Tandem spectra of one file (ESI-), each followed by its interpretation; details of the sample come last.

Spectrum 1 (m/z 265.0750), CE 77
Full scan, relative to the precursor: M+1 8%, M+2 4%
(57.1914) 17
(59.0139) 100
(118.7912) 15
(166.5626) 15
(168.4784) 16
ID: Composition C10H17O6S-; not identified further. A better scan would help confirm this. Eluted at 354 s.
Peak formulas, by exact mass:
- m/z 59.0139 C2H3O2-

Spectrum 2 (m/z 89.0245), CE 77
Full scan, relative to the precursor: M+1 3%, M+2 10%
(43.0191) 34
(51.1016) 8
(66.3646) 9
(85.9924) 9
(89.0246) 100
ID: Composition C3H5O3-; not identified further. Eluted at 351 s.
Peak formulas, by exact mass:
- m/z 89.0246 precursor
- m/z 43.0191 C2H3O-

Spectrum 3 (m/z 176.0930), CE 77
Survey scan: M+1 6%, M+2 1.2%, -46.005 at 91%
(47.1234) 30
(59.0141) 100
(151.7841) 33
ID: Composition C7H14NO4-; not identified further. A better scan would help confirm this. Eluted at 351 s.
Peak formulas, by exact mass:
- m/z 59.0141 C2H3O2-

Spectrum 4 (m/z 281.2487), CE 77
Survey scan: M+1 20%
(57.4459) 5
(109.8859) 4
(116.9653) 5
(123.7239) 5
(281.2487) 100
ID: Composition C18H33O2-; not identified further. A better scan would help confirm this. Eluted at 354 s.

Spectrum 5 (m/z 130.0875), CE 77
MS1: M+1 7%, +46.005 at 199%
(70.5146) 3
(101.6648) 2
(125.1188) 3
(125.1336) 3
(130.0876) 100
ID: Composition C6H12NO2-; not identified further. A better scan would help confirm this. Eluted at 353 s.

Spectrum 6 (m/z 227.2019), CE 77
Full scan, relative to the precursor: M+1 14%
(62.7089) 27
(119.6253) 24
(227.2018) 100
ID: Composition C14H27O2-; not identified further. A better scan would help confirm this. Eluted at 352 s.

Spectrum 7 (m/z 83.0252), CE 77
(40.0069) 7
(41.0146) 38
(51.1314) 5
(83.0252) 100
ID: Ion C3H3N2O-, likely [M-H]- of C3H4N2O; structure open. Eluted at 353 s.
Candidates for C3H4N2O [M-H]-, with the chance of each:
- N-cyanoacetamide, CC(=O)NC#N: 45%
- none of these: 55%

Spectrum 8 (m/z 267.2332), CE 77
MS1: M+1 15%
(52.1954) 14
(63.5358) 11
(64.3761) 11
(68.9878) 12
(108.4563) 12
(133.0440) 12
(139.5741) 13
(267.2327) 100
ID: Ion formula probably C17H31O2-. A better scan would help confirm this. Eluted at 353 s.

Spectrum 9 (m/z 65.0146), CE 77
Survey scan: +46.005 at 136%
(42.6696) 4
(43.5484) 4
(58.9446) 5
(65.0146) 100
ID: Composition C3HN2-; not identified further. This ion alone may not settle the call. Eluted at 352 s.

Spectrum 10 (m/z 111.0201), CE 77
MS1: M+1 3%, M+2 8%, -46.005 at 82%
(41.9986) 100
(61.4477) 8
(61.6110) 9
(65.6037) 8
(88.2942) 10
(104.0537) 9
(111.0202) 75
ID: Composition C4H3N2O2-; not identified further. A better scan would help confirm this. Eluted at 354 s.
Peak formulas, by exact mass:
- m/z 111.0202 precursor
- m/z 41.9986 CNO-

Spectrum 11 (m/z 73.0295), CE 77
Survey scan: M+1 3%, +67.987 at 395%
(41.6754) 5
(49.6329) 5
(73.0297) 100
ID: Composition C3H5O2-; not identified further. A better scan would help confirm this. Eluted at 355 s.

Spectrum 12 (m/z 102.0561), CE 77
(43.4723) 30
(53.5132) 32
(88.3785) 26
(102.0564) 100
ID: Composition C4H8NO2-; not identified further. A better scan would help confirm this. Eluted at 353 s.

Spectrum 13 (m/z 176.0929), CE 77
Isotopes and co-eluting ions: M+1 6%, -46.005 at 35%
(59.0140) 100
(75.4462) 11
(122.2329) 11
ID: Composition C7H14NO4-; not identified further. A better scan would help confirm this. Eluted at 354 s.
Peak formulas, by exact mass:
- m/z 59.0140 C2H3O2-

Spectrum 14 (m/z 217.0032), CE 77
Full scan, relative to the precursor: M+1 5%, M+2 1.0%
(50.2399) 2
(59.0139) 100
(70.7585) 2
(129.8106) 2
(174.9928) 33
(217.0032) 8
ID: Ion formula probably C4H9O8S-. This ion alone may not settle the call. Eluted at 353 s.
Peak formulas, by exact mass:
- m/z 217.0032 precursor
- m/z 174.9928 C2H7O7S-
- m/z 59.0139 C2H3O2-

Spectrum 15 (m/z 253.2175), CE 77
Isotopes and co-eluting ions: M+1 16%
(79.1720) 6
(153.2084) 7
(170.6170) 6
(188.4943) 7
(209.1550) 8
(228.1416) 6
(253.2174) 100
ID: Composition C16H29O2-; not identified further. A better scan would help confirm this. Eluted at 353 s.

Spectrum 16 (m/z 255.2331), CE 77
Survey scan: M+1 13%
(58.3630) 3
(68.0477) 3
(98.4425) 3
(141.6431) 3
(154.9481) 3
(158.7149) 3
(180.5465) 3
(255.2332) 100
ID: Composition C16H31O2-; not identified further. A better scan would help confirm this. Eluted at 353 s.

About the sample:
Species: Escherichia coli
MS platform: Thermo Orbitrap Exploris 240
Sample metadata: time: 0 h; strain: clinical isolate; dose: 4x MIC; material: bacterial cell pellet
Project: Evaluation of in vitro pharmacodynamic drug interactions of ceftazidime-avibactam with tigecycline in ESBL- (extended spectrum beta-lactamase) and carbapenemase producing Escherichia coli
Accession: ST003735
